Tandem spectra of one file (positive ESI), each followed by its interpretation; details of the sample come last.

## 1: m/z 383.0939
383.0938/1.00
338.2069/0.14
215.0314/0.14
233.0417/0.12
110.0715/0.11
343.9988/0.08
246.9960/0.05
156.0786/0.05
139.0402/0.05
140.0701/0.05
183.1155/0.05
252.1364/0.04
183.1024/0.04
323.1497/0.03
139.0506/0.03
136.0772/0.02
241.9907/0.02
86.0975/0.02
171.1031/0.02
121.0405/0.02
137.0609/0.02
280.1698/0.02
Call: By mass alone: 139.0506 C6H7N2O2+, 110.0715 C5H8N3+. Elutes at 1.7 min.

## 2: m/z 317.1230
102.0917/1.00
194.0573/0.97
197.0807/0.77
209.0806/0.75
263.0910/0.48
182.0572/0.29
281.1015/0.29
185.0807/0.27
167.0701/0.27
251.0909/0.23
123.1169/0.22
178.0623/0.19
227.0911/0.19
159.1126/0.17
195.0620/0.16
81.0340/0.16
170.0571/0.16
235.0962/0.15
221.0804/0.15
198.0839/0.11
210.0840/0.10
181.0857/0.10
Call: Neutral losses: 2 H2O to 281.1015, 3 H2O to 263.0910, C5H8O4 to 185.0807. Assigned ions: 281.1015 C14H17O6+, 263.0910 C14H15O5+, 209.0806 C11H13O4+, 197.0807 C10H13O4+. Likely formula C14H20O8 ([M+H]+, ion C14H21O8+). Elutes at 1.8 min.

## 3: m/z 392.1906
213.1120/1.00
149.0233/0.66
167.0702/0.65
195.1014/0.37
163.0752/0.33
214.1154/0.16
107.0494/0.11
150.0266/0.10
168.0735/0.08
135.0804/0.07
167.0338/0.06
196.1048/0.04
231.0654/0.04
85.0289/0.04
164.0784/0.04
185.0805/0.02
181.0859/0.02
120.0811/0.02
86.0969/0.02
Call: Fragment formulas: 213.1120 C11H17O4+, 167.0702 C9H11O3+, 149.0233 C8H5O3+. [M+NH4]+ of C17H26O9; a weak lead is Dihydrosyringin, COc1cc(CCCO)cc(OC)c1OC1OC(CO)C(O)C(O)C1O or something close to it. Elutes at 1.8 min.
Possible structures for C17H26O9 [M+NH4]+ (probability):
Dihydrosyringin, COc1cc(CCCO)cc(OC)c1OC1OC(CO)C(O)C(O)C1O: 0.62
none of these: 0.38

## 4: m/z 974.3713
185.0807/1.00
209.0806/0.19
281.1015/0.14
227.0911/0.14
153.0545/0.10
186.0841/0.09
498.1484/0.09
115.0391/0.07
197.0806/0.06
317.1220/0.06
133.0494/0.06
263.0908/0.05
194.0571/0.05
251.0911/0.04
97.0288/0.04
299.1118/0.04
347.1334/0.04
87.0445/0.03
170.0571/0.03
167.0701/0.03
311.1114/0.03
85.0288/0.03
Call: Fragment formulas: 281.1015 C14H17O6+, 227.0911 C11H15O5+, 209.0806 C11H13O4+, 185.0807 C9H13O4+. Tentative composition C40H64NO26+. Elutes at 1.8 min.

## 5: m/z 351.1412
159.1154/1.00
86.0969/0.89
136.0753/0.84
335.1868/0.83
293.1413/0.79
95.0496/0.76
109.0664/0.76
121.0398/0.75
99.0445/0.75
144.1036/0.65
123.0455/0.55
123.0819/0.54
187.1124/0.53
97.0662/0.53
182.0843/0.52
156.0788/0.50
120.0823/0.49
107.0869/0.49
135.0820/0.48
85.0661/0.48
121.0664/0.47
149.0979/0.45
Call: By mass alone: 99.0445 C5H7O2+, 95.0496 C6H7O+, 86.0969 C5H12N+. Elutes at 2.2 min.

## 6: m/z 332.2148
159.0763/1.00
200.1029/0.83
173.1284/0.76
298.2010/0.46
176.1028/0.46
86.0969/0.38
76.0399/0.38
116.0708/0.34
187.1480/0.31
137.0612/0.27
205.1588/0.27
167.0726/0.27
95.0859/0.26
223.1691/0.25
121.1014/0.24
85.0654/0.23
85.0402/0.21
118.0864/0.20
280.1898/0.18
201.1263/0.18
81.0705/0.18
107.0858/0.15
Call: By mass alone: 121.1014 C9H13+, 118.0864 C5H12NO2+, 116.0708 C5H10NO2+, 95.0859 C7H11+, 86.0969 C5H12N+, 85.0654 C5H9O+, 85.0402 C3H5N2O+, 76.0399 C2H6NO2+. Elutes at 2.2 min.

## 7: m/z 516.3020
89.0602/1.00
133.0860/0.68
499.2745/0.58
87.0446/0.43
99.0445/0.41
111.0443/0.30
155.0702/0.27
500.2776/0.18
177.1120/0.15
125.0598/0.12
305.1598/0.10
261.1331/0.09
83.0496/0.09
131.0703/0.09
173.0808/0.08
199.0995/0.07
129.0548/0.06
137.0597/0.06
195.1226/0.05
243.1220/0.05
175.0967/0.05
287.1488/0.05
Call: Neutral losses: NH3 to 499.2745. Fragment formulas: 499.2745 C22H43O12+, 133.0860 C6H13O3+, 89.0602 C4H9O2+, 87.0446 C4H7O2+. Tentative composition C22H46NO12+. Elutes at 2.2 min.
Possible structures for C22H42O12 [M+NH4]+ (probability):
OCCOCCOCCOCCOC1COC2C(OCCOCCOCCOCCO)COC12: 0.28
O=C(CCCCC(=O)OCCOCCOCCOCCO)OCCOCCOCCOCCO: 0.06
OCCOCCOCCOCCOCCOC1COC2C(OCCOCCOCCO)COC12 (in silico): 0.03
none of these: 0.63

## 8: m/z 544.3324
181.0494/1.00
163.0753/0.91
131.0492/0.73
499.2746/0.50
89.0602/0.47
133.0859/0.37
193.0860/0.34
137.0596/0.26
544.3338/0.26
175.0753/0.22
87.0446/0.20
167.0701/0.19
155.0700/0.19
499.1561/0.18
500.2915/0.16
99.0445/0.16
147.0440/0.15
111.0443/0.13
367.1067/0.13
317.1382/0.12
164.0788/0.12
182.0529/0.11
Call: Neutral losses: C2H7N to 499.2746. By mass alone: 133.0859 C6H13O3+, 111.0443 C6H7O2+, 99.0445 C5H7O2+, 89.0602 C4H9O2+, 87.0446 C4H7O2+. Elutes at 2.2 min.

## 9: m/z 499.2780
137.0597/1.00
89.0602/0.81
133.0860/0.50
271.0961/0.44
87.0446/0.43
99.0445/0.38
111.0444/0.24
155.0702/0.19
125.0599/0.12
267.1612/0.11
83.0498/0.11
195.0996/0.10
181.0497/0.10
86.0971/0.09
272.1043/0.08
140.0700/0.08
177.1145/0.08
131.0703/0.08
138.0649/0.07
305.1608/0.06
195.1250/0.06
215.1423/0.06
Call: Fragment formulas: 137.0597 C8H9O2+, 89.0602 C4H9O2+. Likely formula C22H42O12 ([M+H]+, ion C22H43O12+). Elutes at 2.2 min.
Possible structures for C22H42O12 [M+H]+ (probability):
OCCOCCOCCOCCOC1COC2C(OCCOCCOCCOCCO)COC12: 0.43
O=C(CCCCC(=O)OCCOCCOCCOCCO)OCCOCCOCCOCCO: 0.11
none of these: 0.46

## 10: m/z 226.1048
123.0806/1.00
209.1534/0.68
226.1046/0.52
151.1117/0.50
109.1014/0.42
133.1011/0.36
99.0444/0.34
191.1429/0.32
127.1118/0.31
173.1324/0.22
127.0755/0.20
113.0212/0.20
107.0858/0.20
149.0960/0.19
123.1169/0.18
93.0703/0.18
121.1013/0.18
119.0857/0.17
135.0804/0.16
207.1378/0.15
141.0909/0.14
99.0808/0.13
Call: Tentative composition C9H17NNaO4+. This ion alone may not settle the call. Elutes at 2.3 min.

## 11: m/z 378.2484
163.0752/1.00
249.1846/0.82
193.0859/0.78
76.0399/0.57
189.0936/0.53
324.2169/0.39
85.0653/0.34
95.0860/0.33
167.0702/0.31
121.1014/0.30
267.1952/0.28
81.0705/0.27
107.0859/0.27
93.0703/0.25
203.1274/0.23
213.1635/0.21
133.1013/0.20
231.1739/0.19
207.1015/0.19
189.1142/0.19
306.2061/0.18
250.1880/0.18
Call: Neutral losses: 3 H2O to 324.2169. Likely formula C18H35NO7 ([M+H]+, ion C18H36NO7+). A better scan would help confirm this. Elutes at 2.3 min.

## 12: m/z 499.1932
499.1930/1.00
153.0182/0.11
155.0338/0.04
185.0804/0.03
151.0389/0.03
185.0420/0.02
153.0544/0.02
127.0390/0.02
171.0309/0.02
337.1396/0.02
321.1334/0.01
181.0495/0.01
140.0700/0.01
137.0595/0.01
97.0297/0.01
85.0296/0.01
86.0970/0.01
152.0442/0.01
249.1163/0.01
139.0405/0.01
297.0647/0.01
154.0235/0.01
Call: Neutral losses: C6H10O5 to 337.1396. Likely formula C25H32O9 ([M+Na]+, ion C25H32NaO9+). A better scan would help confirm this. Elutes at 2.4 min.

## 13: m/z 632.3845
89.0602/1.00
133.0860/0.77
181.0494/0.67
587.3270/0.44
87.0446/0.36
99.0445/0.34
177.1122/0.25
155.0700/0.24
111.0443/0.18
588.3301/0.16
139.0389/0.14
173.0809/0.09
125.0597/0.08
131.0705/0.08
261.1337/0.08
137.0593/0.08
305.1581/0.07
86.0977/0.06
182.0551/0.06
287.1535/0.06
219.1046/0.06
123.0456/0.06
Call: Neutral losses: C2H7N to 587.3270. Tentative composition C28H58NO14+. This spectrum alone may not be enough to confirm it. Elutes at 2.4 min.
Possible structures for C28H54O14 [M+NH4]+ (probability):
CCCCCC(=O)OCCOCCOCCOCCOCCOCCOCCOCCOCCOCCOCC(=O)O: 0.25
none of these: 0.75

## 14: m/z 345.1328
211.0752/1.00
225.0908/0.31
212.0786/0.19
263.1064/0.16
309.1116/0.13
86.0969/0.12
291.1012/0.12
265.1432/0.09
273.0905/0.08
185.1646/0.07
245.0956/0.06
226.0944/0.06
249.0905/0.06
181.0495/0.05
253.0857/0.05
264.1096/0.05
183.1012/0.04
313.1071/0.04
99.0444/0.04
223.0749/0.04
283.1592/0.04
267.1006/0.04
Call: Neutral losses: 2 H2O to 309.1116, 3 H2O to 291.1012. By mass alone: 86.0969 C5H12N+. Elutes at 2.4 min.

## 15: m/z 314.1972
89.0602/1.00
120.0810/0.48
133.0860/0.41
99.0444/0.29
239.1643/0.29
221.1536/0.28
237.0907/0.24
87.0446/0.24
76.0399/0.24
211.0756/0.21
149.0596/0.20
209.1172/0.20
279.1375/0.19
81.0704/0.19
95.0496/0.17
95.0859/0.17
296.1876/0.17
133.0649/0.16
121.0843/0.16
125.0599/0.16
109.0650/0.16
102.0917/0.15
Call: Neutral losses: H2O to 296.1876, C2H5NO2 to 239.1643. Tentative composition C16H28NO5+. This ion alone may not settle the call. Elutes at 2.5 min.

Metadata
Source: Homo sapiens
Acquired on: Q Exactive
Preparation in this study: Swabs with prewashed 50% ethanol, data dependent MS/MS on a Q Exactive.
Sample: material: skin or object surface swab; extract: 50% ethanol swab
Dataset: MS Group 4 Person 4.1 through 4.4
MassIVE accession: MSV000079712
